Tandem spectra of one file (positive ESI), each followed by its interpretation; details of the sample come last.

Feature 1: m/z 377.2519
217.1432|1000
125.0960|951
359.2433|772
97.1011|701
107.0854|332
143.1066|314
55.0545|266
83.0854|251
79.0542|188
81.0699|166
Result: Ion formula probably C19H37O7+. Observed at 265 s.
Peak formulas, by exact mass: m/z 359.2433 C19H35O6+; m/z 217.1432 C11H21O4+; m/z 143.1066 C8H15O2+; m/z 125.0960 C8H13O+; m/z 107.0854 C8H11+; m/z 97.1011 C7H13+; m/z 83.0854 C6H11+; m/z 81.0699 C6H9+; m/z 79.0542 C6H7+; m/z 55.0545 C4H7+

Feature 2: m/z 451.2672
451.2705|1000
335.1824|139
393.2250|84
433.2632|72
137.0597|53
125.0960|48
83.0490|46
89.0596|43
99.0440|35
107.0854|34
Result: Low-mass fragments fit 137.0597 C8H9O2+, 125.0960 C8H13O+, 107.0854 C8H11+, 99.0440 C5H7O2+, 89.0596 C4H9O2+, 83.0490 C5H7O+. No confident formula. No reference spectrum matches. Observed at 266 s.

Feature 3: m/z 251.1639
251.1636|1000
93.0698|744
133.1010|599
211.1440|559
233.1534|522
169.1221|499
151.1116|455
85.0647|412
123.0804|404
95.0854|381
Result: C15H23O3+; most likely C15H22O3 as [M+H]+. No structure assigned. Observed at 266 s.
Peak formulas, by exact mass: m/z 251.1636 precursor; m/z 233.1534 C15H21O2+; m/z 169.1221 C10H17O2+; m/z 151.1116 C10H15O+; m/z 133.1010 C10H13+; m/z 123.0804 C8H11O+; m/z 95.0854 C7H11+; m/z 93.0698 C7H9+; m/z 85.0647 C5H9O+

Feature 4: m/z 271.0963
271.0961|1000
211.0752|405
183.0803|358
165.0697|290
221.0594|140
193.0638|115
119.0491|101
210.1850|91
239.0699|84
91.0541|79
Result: [M+H]+ of C16H14O4; a weak lead is COc1cc(C=Cc2ccc(O)c(C=O)c2)ccc1O or something close to it. Class: Stilbenes. Observed at 267 s.
Peak formulas, by exact mass: m/z 271.0961 precursor; m/z 239.0699 C15H11O3+; m/z 221.0594 C15H9O2+; m/z 211.0752 C14H11O2+; m/z 193.0638 C14H9O+; m/z 183.0803 C13H11O+; m/z 165.0697 C13H9+; m/z 119.0491 C8H7O+; m/z 91.0541 C7H7+
Candidates for C16H14O4 [M+H]+, with the chance of each: COc1cc(C=Cc2ccc(O)c(C=O)c2)ccc1O: 12%; COc1cc(C=Cc2ccc(O)cc2)cc(C=O)c1O (in silico): 5%; not listed: 83%

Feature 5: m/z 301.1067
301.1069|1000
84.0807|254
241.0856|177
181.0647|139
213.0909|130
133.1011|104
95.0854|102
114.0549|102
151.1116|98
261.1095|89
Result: Precursor loses C2H4O2 to 241.0856. Low-mass fragments fit 133.1011 C10H13+, 114.0549 C5H8NO2+, 95.0854 C7H11+, 84.0807 C5H10N+. No confident formula. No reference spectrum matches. Observed at 267 s.

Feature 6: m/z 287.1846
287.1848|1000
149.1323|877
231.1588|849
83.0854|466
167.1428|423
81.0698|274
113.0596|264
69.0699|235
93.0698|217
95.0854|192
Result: C15H27O5+; most likely C15H26O5 as [M+H]+. No structure assigned. Observed at 267 s.
Peak formulas, by exact mass: m/z 287.1848 precursor; m/z 231.1588 C12H23O4+; m/z 167.1428 C11H19O+; m/z 149.1323 C11H17+; m/z 113.0596 C6H9O2+; m/z 95.0854 C7H11+; m/z 93.0698 C7H9+; m/z 83.0854 C6H11+; m/z 81.0698 C6H9+; m/z 69.0699 C5H9+
Candidates for C15H26O5 [M+H]+, with the chance of each: 12-(oxiran-2-ylmethoxy)-12-oxododecanoic acid, O=C(O)CCCCCCCCCCC(=O)OCC1CO1: 11%; O=C1CCCCCCCCCCC(=O)OC(CO)CO1 (in silico): 3%; not listed: 86%

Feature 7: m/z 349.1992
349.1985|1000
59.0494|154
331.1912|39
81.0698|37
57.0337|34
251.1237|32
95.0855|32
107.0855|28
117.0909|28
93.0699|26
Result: Ion formula probably C20H29O5+. This scan alone may not settle the call. Observed at 270 s.
Peak formulas, by exact mass: m/z 349.1985 precursor; m/z 331.1912 C20H27O4+; m/z 117.0909 C6H13O2+; m/z 107.0855 C8H11+; m/z 95.0855 C7H11+; m/z 93.0699 C7H9+; m/z 81.0698 C6H9+; m/z 59.0494 C3H7O+; m/z 57.0337 C3H5O+

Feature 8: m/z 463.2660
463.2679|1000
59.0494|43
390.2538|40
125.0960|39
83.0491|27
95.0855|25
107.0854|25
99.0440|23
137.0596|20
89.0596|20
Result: Ion formula probably C24H40NaO7+. Another ion of the same compound would help confirm this. Observed at 270 s.
Peak formulas, by exact mass: m/z 463.2679 precursor; m/z 137.0596 C8H9O2+; m/z 125.0960 C8H13O+; m/z 107.0854 C8H11+; m/z 99.0440 C5H7O2+; m/z 95.0855 C7H11+; m/z 83.0491 C5H7O+; m/z 59.0494 C3H7O+

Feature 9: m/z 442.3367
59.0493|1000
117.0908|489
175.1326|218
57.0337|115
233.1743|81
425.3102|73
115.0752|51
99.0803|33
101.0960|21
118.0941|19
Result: [M+NH4]+ of C21H44O8, probably PPG (7), CC(O)COC(C)COC(C)COC(C)COC(C)COC(C)COC(C)CO. Observed at 270 s.
Peak formulas, by exact mass: m/z 425.3102 C21H45O8+; m/z 233.1743 C12H25O4+; m/z 175.1326 C9H19O3+; m/z 117.0908 C6H13O2+; m/z 115.0752 C6H11O2+; m/z 59.0493 C3H7O+; m/z 57.0337 C3H5O+
Candidates for C21H44O8 [M+NH4]+, with the chance of each: PPG (7), CC(O)COC(C)COC(C)COC(C)COC(C)COC(C)COC(C)CO: 86%; CC(O)COCC(C)OCC(C)OCC(C)OCC(C)OCC(C)OCC(C)O: 3%; not listed: 11%

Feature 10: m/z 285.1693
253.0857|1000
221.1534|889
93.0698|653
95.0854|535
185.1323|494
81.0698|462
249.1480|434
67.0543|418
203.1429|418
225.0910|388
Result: C15H25O5+; most likely C15H24O5 as [M+H]+. No structure assigned. Observed at 271 s.
Peak formulas, by exact mass: m/z 249.1480 C15H21O3+; m/z 221.1534 C14H21O2+; m/z 203.1429 C14H19O+; m/z 185.1323 C14H17+; m/z 95.0854 C7H11+; m/z 93.0698 C7H9+; m/z 81.0698 C6H9+; m/z 67.0543 C5H7+

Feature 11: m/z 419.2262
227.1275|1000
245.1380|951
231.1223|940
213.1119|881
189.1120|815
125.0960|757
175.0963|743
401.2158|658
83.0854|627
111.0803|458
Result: Ion formula probably C20H35O9+. Observed at 272 s.
Peak formulas, by exact mass: m/z 401.2158 C20H33O8+; m/z 245.1380 C12H21O5+; m/z 231.1223 C11H19O5+; m/z 227.1275 C12H19O4+; m/z 213.1119 C11H17O4+; m/z 189.1120 C9H17O4+; m/z 175.0963 C8H15O4+; m/z 125.0960 C8H13O+; m/z 111.0803 C7H11O+; m/z 83.0854 C6H11+

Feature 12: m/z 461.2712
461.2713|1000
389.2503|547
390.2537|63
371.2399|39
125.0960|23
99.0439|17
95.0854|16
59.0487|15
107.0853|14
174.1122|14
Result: C21H42NaO9+; most likely C21H42O9 as [M+Na]+. No structure assigned. This scan alone may not settle the call. Observed at 272 s.
Peak formulas, by exact mass: m/z 461.2713 precursor; m/z 389.2503 C18H38NaO7+; m/z 371.2399 C18H36NaO6+; m/z 125.0960 C8H13O+
Candidates for C21H42O9 [M+Na]+, with the chance of each: CC(O)COC(C)COC(C)COC(C)COC(C)COC(C)COC(C)C(=O)O (in silico): 6%; CC(O)COC(C)COC(C)COC(C)COC(C)COC(C)COCCC(=O)O: 4%; CC(=O)COC(C)COC(CO)COC(C)COC(C)COC(C)COC(C)CO (in silico): 4%; not listed: 86%

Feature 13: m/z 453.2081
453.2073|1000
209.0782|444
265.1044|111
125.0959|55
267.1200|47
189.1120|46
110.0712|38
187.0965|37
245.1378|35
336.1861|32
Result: C21H34NaO9+; most likely C21H34O9 as [M+Na]+. No structure assigned. Observed at 272 s.
Peak formulas, by exact mass: m/z 453.2073 precursor; m/z 267.1200 C12H20NaO5+; m/z 265.1044 C12H18NaO5+; m/z 245.1378 C12H21O5+; m/z 209.0782 C9H14NaO4+; m/z 189.1120 C9H17O4+; m/z 187.0965 C9H15O4+; m/z 125.0959 C8H13O+

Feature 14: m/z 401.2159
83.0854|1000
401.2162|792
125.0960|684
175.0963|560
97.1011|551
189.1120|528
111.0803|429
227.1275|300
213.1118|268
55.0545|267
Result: Ion formula probably C20H33O8+. Observed at 273 s.
Peak formulas, by exact mass: m/z 401.2162 precursor; m/z 227.1275 C12H19O4+; m/z 213.1118 C11H17O4+; m/z 189.1120 C9H17O4+; m/z 175.0963 C8H15O4+; m/z 125.0960 C8H13O+; m/z 111.0803 C7H11O+; m/z 97.1011 C7H13+; m/z 83.0854 C6H11+; m/z 55.0545 C4H7+

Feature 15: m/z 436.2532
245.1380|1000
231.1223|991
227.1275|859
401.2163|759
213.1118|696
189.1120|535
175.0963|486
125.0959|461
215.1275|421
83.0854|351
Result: Ion formula probably C20H38NO9+. Observed at 273 s.
Peak formulas, by exact mass: m/z 401.2163 C20H33O8+; m/z 245.1380 C12H21O5+; m/z 231.1223 C11H19O5+; m/z 227.1275 C12H19O4+; m/z 215.1275 C11H19O4+; m/z 213.1118 C11H17O4+; m/z 189.1120 C9H17O4+; m/z 175.0963 C8H15O4+; m/z 125.0959 C8H13O+; m/z 83.0854 C6H11+

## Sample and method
Source given for the study: built environment
Acquired on: Q Exactive
Preparation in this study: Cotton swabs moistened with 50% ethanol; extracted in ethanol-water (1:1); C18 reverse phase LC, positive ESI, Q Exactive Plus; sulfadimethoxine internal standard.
Run details: method: C18 positive ESI Q Exactive Plus; material: metal surface swab; extract: 50% ethanol; surface location: stair_handrail; setting: teaching building
Title: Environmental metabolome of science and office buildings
Tags: built environment
Repository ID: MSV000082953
